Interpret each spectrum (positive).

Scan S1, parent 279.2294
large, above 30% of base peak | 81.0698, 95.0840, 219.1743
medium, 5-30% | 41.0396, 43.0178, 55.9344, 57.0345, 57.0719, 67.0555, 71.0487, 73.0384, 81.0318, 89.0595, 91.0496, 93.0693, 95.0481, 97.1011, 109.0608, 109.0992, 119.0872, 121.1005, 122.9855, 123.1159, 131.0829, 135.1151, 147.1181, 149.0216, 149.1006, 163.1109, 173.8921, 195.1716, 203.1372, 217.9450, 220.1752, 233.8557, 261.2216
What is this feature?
By mass alone: 123.1159 C9H15+, 121.1005 C9H13+, 97.1011 C7H13+, 93.0693 C7H9+, 89.0595 C4H9O2+, 43.0178 C2H3O+. No formula scored well. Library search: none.

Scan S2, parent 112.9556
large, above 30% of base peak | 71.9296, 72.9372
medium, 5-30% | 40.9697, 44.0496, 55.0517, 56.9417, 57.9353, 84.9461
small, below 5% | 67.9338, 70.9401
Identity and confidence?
Reads as inorganic or metal-containing ion.

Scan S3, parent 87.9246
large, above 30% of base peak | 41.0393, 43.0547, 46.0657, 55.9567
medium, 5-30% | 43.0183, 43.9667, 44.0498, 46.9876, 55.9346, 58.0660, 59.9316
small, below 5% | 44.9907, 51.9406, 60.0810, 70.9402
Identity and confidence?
No formula scored well. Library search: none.

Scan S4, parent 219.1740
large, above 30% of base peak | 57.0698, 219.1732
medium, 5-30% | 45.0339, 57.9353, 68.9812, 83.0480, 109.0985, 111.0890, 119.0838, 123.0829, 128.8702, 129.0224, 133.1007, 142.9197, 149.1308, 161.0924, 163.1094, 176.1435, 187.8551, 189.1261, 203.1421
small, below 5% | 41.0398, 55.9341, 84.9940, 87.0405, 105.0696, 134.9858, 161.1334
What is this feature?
Likely formula C15H22O ([M+H]+, ion C15H23O+).
Assigned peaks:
  219.1732 C15H23O+ precursor
  203.1421 C14H19O+ (loss of CH4)
  189.1261 C13H17O+ (loss of C2H6)
  133.1007 C10H13+ (loss of C5H10O)
  105.0696 C8H9+ (loss of C7H14O)
  83.0480 C5H7O+ (loss of C10H16)
  57.0698 C4H9+ (loss of C11H14O)
  45.0339 C2H5O+ (loss of C13H18)

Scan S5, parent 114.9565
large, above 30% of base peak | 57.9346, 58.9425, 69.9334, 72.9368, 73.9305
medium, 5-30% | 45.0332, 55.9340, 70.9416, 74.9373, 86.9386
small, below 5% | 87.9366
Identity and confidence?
Reads as inorganic or metal-containing ion.

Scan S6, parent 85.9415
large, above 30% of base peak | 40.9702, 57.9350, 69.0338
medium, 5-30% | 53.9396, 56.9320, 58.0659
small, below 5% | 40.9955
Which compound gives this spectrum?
No formula scored well. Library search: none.

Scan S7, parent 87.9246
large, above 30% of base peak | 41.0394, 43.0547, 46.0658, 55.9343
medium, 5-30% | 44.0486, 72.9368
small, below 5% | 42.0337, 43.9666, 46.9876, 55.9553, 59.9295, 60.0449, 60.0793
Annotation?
No formula scored well. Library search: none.

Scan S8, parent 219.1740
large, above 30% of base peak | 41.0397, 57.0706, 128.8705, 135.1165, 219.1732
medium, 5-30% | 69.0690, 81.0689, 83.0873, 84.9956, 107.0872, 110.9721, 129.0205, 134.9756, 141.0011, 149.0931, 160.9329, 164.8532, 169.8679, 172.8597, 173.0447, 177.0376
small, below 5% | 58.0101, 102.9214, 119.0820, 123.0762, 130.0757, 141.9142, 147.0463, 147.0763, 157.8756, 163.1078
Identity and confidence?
Likely formula C15H22O ([M+H]+, ion C15H23O+).

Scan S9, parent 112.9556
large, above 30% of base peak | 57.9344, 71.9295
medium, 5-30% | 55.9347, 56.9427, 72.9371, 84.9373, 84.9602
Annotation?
Reads as inorganic or metal-containing ion.

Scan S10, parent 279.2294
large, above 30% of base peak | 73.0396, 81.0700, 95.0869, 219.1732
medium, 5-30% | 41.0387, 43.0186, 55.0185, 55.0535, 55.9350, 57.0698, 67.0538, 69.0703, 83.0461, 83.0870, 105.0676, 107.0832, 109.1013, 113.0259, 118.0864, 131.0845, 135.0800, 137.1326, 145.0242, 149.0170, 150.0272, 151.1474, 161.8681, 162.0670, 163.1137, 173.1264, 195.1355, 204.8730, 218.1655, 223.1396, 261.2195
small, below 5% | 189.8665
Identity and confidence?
By mass alone: 151.1474 C11H19+, 118.0864 C5H12NO2+, 73.0396 C2H5N2O+, 69.0703 C5H9+, 67.0538 C5H7+, 57.0698 C4H9+, 55.0535 C4H7+, 55.0185 C3H3O+, 43.0186 C2H3O+, 41.0387 C3H5+. No formula scored well. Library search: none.

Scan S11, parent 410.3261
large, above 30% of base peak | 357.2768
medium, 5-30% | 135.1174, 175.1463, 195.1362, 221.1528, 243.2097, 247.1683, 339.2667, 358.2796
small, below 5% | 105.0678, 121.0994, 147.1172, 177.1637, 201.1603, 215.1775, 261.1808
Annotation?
Likely formula C24H40O4 ([M+NH4]+, ion C24H44NO4+). Likely class: Steroids and steroid derivatives.
Assigned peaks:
  357.2768 C24H37O2+ (loss of 2 H2O + NH3)
  339.2667 C24H35O+ (loss of H9NO3)
  221.1528 C14H21O2+ (loss of C10H23NO2)
  195.1362 C12H19O2+
  135.1174 C10H15+
Candidates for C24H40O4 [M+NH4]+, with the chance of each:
  Deoxycholic acid, CC(CCC(=O)O)C1CCC2C3CCC4CC(O)CCC4(C)C3CC(O)C12C (0.07)
  ChenoDeoxyCholic acid, CC(CCC(=O)O)C1CCC2C3C(O)CC4CC(O)CCC4(C)C3CCC12C (0.04)
  Hyodeoxycholic acid, CC(CCC(=O)O)C1CCC2C3CC(O)C4CC(O)CCC4(C)C3CCC12C (0.04)
  other (0.85)

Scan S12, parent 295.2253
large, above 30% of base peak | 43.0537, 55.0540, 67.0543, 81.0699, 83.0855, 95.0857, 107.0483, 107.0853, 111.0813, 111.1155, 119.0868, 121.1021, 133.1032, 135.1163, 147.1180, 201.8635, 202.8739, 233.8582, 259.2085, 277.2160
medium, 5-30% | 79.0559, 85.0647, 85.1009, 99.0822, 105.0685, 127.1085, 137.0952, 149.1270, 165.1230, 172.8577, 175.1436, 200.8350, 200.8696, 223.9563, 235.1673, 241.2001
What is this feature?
Likely formula C18H30O3 ([M+H]+, ion C18H31O3+).

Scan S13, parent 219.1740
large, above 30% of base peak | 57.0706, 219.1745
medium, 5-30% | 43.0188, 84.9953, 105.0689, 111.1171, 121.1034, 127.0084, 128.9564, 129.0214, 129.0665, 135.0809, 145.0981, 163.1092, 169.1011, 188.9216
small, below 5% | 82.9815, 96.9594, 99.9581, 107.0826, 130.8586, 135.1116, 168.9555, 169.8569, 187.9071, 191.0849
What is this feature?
Likely formula C15H22O ([M+H]+, ion C15H23O+).
Assigned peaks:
  219.1745 C15H23O+ precursor
  135.0809 C9H11O+ (loss of C6H12)
  111.1171 C8H15+ (loss of C7H8O)
  105.0689 C8H9+ (loss of C7H14O)
  57.0706 C4H9+ (loss of C11H14O)

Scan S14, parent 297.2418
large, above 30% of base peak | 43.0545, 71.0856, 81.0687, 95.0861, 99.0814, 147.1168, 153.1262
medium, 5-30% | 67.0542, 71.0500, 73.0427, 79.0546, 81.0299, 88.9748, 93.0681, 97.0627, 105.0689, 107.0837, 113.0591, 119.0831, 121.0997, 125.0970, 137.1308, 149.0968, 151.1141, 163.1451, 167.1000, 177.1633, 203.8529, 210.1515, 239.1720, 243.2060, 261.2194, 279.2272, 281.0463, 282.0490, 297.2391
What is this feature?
Likely formula C18H32O3 ([M+H]+, ion C18H33O3+). Likely class: Fatty Acyls.
Assigned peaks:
  297.2391 C18H33O3+ precursor
  261.2194 C18H29O+ (loss of 2 H2O)
  177.1633 C13H21+ (loss of C5H12O3)
  153.1262 C10H17O+ (loss of C8H16O2)
  147.1168 C11H15+ (loss of C7H18O3)
  113.0591 C6H9O2+ (loss of C12H24O)
  105.0689 C8H9+ (loss of C10H24O3)
  95.0861 C7H11+
  81.0687 C6H9+
  79.0546 C6H7+
  71.0856 C5H11+
  67.0542 C5H7+
  43.0545 C3H7+

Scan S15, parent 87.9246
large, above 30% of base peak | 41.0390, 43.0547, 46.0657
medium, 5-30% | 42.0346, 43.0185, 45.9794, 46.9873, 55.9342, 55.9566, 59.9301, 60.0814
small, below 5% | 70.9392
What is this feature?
No formula scored well. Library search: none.

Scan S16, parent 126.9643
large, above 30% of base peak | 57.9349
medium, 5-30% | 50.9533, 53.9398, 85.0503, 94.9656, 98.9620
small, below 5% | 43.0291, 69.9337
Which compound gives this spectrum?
Reads as inorganic or metal-containing ion.

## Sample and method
Sample origin: Homo sapiens
Instrument: 6545 Q-TOF LC/MS
Study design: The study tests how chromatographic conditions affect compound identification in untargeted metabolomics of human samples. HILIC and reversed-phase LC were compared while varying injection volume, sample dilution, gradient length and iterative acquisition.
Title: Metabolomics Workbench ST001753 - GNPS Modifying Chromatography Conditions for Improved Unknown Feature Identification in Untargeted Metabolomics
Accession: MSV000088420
